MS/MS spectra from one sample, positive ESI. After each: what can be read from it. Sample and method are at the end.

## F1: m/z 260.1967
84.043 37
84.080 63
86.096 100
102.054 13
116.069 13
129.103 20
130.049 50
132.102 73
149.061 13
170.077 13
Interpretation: Ion formula probably C12H26N3O3+. Class: Carboxylic acids and derivatives. Observed at 23 s.
Peak assignments: m/z 132.102 C6H14NO2+ | m/z 130.049 C5H8NO3+ | m/z 102.054 C4H8NO2+ | m/z 86.096 C5H12N+ | m/z 84.080 C5H10N+

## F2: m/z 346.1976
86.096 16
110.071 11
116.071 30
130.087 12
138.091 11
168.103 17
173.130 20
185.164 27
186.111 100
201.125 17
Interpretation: Ion formula probably C15H28N3O6+. The call may need more than this one scan. Observed at 37 s.
Peak assignments: m/z 201.125 C12H15N3+• | m/z 186.111 C9H16NO3+ | m/z 185.164 C10H21N2O+ | m/z 138.091 C8H12NO+ | m/z 116.071 C5H10NO2+ | m/z 110.071 C5H8N3+ | m/z 86.096 C5H12N+

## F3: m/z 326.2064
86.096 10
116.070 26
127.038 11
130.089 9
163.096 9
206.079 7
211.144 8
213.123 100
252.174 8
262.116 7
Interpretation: Ion C16H28N3O4+, likely [M+H]+ of C16H27N3O4; structure open. A better scan would help confirm this. Observed at 39 s.
Peak assignments: m/z 213.123 C10H17N2O3+ | m/z 211.144 C11H19N2O2+ | m/z 163.096 C7H15O4+ | m/z 127.038 C6H7O3+ | m/z 116.070 C5H10NO2+ | m/z 86.096 C5H12N+
Chance of each structure for C16H27N3O4 [M+H]+: Ile-Pro-Pro, CCC(C)C(N)C(=O)N1CCCC1C(=O)N1CCCC1C(=O)O (0.33) | Leu-Pro-Pro, CC(C)CC(N)C(=O)N1CCCC1C(=O)N1CCCC1C(=O)O (0.25) | not listed (0.42)

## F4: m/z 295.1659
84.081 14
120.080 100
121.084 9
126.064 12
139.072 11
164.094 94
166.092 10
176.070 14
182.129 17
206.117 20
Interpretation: Ion C15H23N2O4+, likely [M+H]+ of C15H22N2O4; structure open. A better scan would help confirm this. Observed at 56 s.
Peak assignments: m/z 206.117 C12H16NO2+ (loss of C3H7NO2) | m/z 176.070 C10H10NO2+ | m/z 164.094 C9H12N2O+• | m/z 120.080 C8H10N+ | m/z 84.081 C5H10N+

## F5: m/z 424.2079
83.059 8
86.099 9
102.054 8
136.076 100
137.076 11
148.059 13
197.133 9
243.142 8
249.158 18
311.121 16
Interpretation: Ion C20H30N3O7+, likely [M+H]+ of C20H29N3O7; structure open. Observed at 56 s.
Peak assignments: m/z 148.059 C5H10NO4+ | m/z 136.076 C8H10NO+ | m/z 102.054 C4H8NO2+
Chance of each structure for C20H29N3O7 [M+H]+: Tyr-Leu-Glu, CC(C)CC(NC(=O)C(N)Cc1ccc(O)cc1)C(=O)NC(CCC(=O)O)C(=O)O (0.09) | Ile-Tyr-Glu, CCC(C)C(N)C(=O)NC(Cc1ccc(O)cc1)C(=O)NC(CCC(=O)O)C(=O)O (0.06) | Tyr-Ile-Glu, CCC(C)C(NC(=O)C(N)Cc1ccc(O)cc1)C(=O)NC(CCC(=O)O)C(=O)O (0.05) | Leu-Tyr-Glu, CC(C)CC(N)C(=O)NC(Cc1ccc(O)cc1)C(=O)NC(CCC(=O)O)C(=O)O (0.04) | Tyr-Glu-Ile, CCC(C)C(NC(=O)C(CCC(=O)O)NC(=O)C(N)Cc1ccc(O)cc1)C(=O)O (0.03) | not listed (0.73)

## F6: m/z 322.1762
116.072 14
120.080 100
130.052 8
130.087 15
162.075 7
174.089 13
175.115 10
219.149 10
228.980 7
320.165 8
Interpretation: Ion C16H24N3O4+, likely [M+H]+ of C16H23N3O4; structure open. Observed at 58 s.
Peak assignments: m/z 219.149 C13H19N2O+ | m/z 162.075 C6H12NO4+ | m/z 130.087 C6H12NO2+ | m/z 120.080 C8H10N+
Chance of each structure for C16H23N3O4 [M+H]+: Phe-Val-Gly, CC(C)C(NC(=O)C(N)Cc1ccccc1)C(=O)NCC(=O)O (0.21) | Phe-Gly-Val, CC(C)C(NC(=O)CNC(=O)C(N)Cc1ccccc1)C(=O)O (0.07) | not listed (0.72)

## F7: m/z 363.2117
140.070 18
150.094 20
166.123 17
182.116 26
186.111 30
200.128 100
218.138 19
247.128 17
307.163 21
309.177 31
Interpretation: Ion C16H31N2O7+, likely [M+H]+ of C16H30N2O7; structure open. A better scan would help confirm this. Observed at 63 s.
Peak assignments: m/z 247.128 C10H19N2O5+ | m/z 218.138 C10H20NO4+ | m/z 200.128 C10H18NO3+ | m/z 140.070 C7H10NO2+

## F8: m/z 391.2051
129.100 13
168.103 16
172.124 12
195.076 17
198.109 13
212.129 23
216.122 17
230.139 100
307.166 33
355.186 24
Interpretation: No annotation. Observed at 65 s.

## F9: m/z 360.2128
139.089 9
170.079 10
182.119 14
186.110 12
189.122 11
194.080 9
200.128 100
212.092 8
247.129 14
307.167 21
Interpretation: Ion formula probably C16H30N3O6+. Observed at 69 s.
Peak assignments: m/z 247.129 C10H19N2O5+ | m/z 200.128 C10H18NO3+ | m/z 194.080 C10H12NO3+ | m/z 189.122 C8H17N2O3+

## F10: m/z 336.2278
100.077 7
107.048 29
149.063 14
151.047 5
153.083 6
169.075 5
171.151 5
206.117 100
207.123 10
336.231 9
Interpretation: Formula candidates: C18H30N3O3+, score 0.37. Observed at 75 s.

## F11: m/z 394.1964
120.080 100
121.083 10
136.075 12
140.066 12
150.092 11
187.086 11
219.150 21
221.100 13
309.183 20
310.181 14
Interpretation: Ion formula probably C19H28N3O6+. Observed at 77 s.
Peak assignments: m/z 221.100 C9H17O6+ | m/z 187.086 C11H11N2O+ | m/z 150.092 C9H12NO+ | m/z 136.075 C8H10NO+ | m/z 120.080 C8H10N+

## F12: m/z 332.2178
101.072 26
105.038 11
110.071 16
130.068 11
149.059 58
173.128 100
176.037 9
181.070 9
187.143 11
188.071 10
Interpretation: Ion formula probably C15H30N3O5+. Observed at 124 s.
Peak assignments: m/z 187.143 C9H19N2O2+ | m/z 173.128 C8H17N2O2+ | m/z 149.059 C9H9O2+ | m/z 110.071 C5H8N3+
Chance of each structure for C15H29N3O5 [M+H]+: Thr-Val-Leu, CC(C)CC(NC(=O)C(NC(=O)C(N)C(C)O)C(C)C)C(=O)O (0.15) | Ser-Ile-Ile, CCC(C)C(NC(=O)C(NC(=O)C(N)CO)C(C)CC)C(=O)O (0.04) | Ser-Leu-Ile, CCC(C)C(NC(=O)C(CC(C)C)NC(=O)C(N)CO)C(=O)O (0.03) | Ser-Ile-Leu, CCC(C)C(NC(=O)C(N)CO)C(=O)NC(CC(C)C)C(=O)O (0.03) | not listed (0.75)

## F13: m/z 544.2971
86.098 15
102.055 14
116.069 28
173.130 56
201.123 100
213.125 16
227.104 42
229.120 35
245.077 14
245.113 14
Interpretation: Fragments with one fitting formula: 102.055 C4H8NO2+. Observed at 140 s.

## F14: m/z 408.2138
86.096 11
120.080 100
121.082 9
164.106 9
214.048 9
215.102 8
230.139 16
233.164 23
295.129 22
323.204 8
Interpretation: Fragments with one fitting formula: 120.080 C8H10N+, 86.096 C5H12N+. Often a marker: 120.080 (phenylalanine immonium); isomers are possible. Observed at 144 s.

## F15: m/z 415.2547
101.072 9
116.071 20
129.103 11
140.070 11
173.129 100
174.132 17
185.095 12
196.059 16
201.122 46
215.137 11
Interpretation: Ion formula probably C19H35N4O6+. Observed at 148 s.
Peak assignments: m/z 215.137 C10H19N2O3+ | m/z 196.059 C9H10NO4+ | m/z 185.095 C13H13O+ | m/z 173.129 C8H17N2O2+ | m/z 140.070 C7H10NO2+ | m/z 116.071 C5H10NO2+ | m/z 101.072 C4H9N2O+
Chance of each structure for C19H34N4O6 [M+H]+: CC(C)C(NC(=O)C(N)C(C)O)C(=O)NC(C(=O)N1CCCC1C(=O)O)C(C)C (in silico) (0.12) | not listed (0.88)

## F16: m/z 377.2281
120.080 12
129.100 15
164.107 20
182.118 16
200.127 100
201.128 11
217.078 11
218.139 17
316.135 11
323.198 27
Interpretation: Ion C17H33N2O7+, likely [M+H]+ of C17H32N2O7; structure open. A better scan would help confirm this. Observed at 152 s.
Peak assignments: m/z 218.139 C10H20NO4+ | m/z 200.127 C10H18NO3+ | m/z 164.107 C10H14NO+ | m/z 120.080 C8H10N+

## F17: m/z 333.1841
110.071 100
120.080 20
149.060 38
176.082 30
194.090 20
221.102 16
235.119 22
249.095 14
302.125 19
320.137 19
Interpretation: Fragments with one fitting formula: 120.080 C8H10N+, 110.071 C5H8N3+. Often a marker: 120.080 (phenylalanine immonium), 110.071 (histidine immonium); isomers are possible. Observed at 153 s.

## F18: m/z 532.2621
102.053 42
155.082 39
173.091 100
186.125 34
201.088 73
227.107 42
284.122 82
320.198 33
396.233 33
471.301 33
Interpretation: Fragments with one fitting formula: 173.091 C7H13N2O3+. Observed at 154 s.

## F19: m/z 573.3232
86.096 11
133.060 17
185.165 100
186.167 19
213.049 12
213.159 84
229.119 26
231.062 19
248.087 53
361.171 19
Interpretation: Ion formula probably C25H45N6O9+. A better scan would help confirm this. Observed at 159 s.
Peak assignments: m/z 361.171 C14H25N4O7+ | m/z 248.087 C8H14N3O6+ | m/z 231.062 C9H7N6O2+ | m/z 213.159 C11H21N2O2+ | m/z 213.049 C8H9N2O5+ | m/z 185.165 C10H21N2O+ | m/z 133.060 C4H9N2O3+ | m/z 86.096 C5H12N+

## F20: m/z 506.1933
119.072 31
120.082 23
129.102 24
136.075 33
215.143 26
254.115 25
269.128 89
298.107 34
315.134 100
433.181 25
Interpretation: Ion C27H28N3O7+, likely [M+H]+ of C27H27N3O7; structure open. A better scan would help confirm this. Observed at 162 s.
Peak assignments: m/z 315.134 C17H19N2O4+ | m/z 298.107 C17H16NO4+ | m/z 269.128 C16H17N2O2+ | m/z 215.143 C15H19O+ | m/z 136.075 C8H10NO+ | m/z 129.102 C6H13N2O+ | m/z 119.072 C8H9N+•
Chance of each structure for C27H27N3O7 [M+H]+: NC1Cc2ccc(O)c(c2)Oc2ccc(cc2)CC(C(=O)O)NC(=O)C(Cc2ccc(O)cc2)NC1=O (in silico) (0.12) | not listed (0.88)

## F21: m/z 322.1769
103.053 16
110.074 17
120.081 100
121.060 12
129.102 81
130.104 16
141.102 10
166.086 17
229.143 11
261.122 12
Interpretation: Ion formula probably C16H24N3O4+. A better scan would help confirm this. Observed at 163 s.
Peak assignments: m/z 261.122 C14H17N2O3+ (loss of C2H7NO) | m/z 229.143 C12H21O4+ (loss of C4H3N3) | m/z 166.086 C9H12NO2+ | m/z 141.102 C7H13N2O+ | m/z 129.102 C6H13N2O+ | m/z 121.060 C3H9N2O3+ | m/z 120.081 C8H10N+

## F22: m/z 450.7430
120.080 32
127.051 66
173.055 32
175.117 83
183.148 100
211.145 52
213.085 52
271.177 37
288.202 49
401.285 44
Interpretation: Fragments with one fitting formula: 173.055 C6H9N2O4+, 120.080 C8H10N+. Often a marker: 120.080 (phenylalanine immonium); isomers are possible. Observed at 165 s.

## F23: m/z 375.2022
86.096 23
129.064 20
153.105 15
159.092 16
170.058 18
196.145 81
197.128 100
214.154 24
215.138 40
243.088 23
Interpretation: Ion formula probably C19H27N4O4+. Observed at 165 s.
Peak assignments: m/z 243.088 C12H11N4O2+ | m/z 215.138 C10H19N2O3+ | m/z 214.154 C10H20N3O2+ | m/z 197.128 C10H17N2O2+ | m/z 170.058 C9H6N4+• | m/z 159.092 C10H11N2+ | m/z 86.096 C5H12N+

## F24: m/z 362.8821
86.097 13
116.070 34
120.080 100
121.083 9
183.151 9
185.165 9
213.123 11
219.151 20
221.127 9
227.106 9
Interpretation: Fragments with one fitting formula: 120.080 C8H10N+, 116.070 C5H10NO2+. Often a marker: 120.080 (phenylalanine immonium); isomers are possible. Observed at 166 s.

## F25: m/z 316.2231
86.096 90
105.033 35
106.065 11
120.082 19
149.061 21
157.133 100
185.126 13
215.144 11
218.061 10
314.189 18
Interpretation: Ion C15H30N3O4+, likely [M+H]+ of C15H29N3O4; structure open. A better scan would help confirm this. Observed at 173 s.
Peak assignments: m/z 157.133 C8H17N2O+ | m/z 106.065 C7H8N+ | m/z 105.033 C7H5O+ | m/z 86.096 C5H12N+

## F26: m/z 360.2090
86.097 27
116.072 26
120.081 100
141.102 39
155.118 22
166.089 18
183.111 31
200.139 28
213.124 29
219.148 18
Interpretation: Fragments with one fitting formula: 155.118 C8H15N2O+, 141.102 C7H13N2O+, 120.081 C8H10N+. Often a marker: 120.081 (phenylalanine immonium); isomers are possible. Observed at 179 s.

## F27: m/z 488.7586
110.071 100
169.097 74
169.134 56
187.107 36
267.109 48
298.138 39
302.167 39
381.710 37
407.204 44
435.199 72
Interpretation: Fragments with one fitting formula: 169.097 C8H13N2O2+, 110.071 C5H8N3+. Often a marker: 110.071 (histidine immonium); isomers are possible. Observed at 184 s.

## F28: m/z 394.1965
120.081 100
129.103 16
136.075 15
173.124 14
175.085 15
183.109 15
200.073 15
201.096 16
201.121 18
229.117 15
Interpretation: Ion C19H28N3O6+, likely [M+H]+ of C19H27N3O6; structure open. Observed at 188 s.
Peak assignments: m/z 136.075 C8H10NO+ | m/z 129.103 C6H13N2O+ | m/z 120.081 C8H10N+
Chance of each structure for C19H27N3O6 [M+H]+: Asp-Leu-Phe, CC(C)CC(NC(=O)C(N)CC(=O)O)C(=O)NC(Cc1ccccc1)C(=O)O (0.08) | Phe-Asp-Leu, CC(C)CC(NC(=O)C(CC(=O)O)NC(=O)C(N)Cc1ccccc1)C(=O)O (0.04) | Leu-Phe-Asp, CC(C)CC(N)C(=O)NC(Cc1ccccc1)C(=O)NC(CC(=O)O)C(=O)O (0.04) | not listed (0.84)

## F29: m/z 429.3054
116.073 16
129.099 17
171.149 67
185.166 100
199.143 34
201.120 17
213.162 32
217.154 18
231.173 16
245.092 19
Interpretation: Fragments with one fitting formula: 171.149 C9H19N2O+. Observed at 189 s.

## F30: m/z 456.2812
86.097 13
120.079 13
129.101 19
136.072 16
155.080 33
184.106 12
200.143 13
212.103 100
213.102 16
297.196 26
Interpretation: Ion formula probably C21H38N5O6+. Observed at 189 s.
Peak assignments: m/z 297.196 C19H25N2O+ | m/z 213.102 C13H13N2O+ | m/z 212.103 C9H14N3O3+ | m/z 200.143 C14H18N+ | m/z 155.080 C7H11N2O2+ | m/z 136.072 C3H10N3O3+ | m/z 129.101 C6H13N2O+ | m/z 86.097 C5H12N+

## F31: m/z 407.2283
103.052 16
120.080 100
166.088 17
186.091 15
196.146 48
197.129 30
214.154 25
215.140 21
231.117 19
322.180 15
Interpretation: Ion C20H31N4O5+, likely [M+H]+ of C20H30N4O5; structure open. Observed at 192 s.
Peak assignments: m/z 231.117 C18H15+ | m/z 214.154 C10H20N3O2+ | m/z 197.129 C10H17N2O2+ | m/z 186.091 C12H12NO+ | m/z 120.080 C8H10N+
Chance of each structure for C20H30N4O5 [M+H]+: Phe-Gln-Leu, CC(C)CC(NC(=O)C(CCC(N)=O)NC(=O)C(N)Cc1ccccc1)C(=O)O (0.05) | Phe-Leu-Gln, CC(C)CC(NC(=O)C(N)Cc1ccccc1)C(=O)NC(CCC(N)=O)C(=O)O (0.05) | not listed (0.90)

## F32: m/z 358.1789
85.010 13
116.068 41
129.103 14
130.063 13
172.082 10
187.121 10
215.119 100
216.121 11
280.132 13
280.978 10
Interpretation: Mass differences fit C6H6 to 280.132. Observed at 193 s.

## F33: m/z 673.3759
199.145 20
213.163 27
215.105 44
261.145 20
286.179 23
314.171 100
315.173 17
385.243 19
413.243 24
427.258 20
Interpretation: Unknown. Observed at 194 s.

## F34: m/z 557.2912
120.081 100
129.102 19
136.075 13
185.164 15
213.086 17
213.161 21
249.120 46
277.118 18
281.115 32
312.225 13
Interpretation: Fragments with one fitting formula: 136.075 C8H10NO+, 129.102 C6H13N2O+, 120.081 C8H10N+. Often a marker: 120.081 (phenylalanine immonium); isomers are possible. Observed at 194 s.

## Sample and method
Organism or sample type: Mus musculus
Mass spectrometer: impact
Health: healthy
Material: caecum tissue
Extract: methanol-water (1:1)
Method: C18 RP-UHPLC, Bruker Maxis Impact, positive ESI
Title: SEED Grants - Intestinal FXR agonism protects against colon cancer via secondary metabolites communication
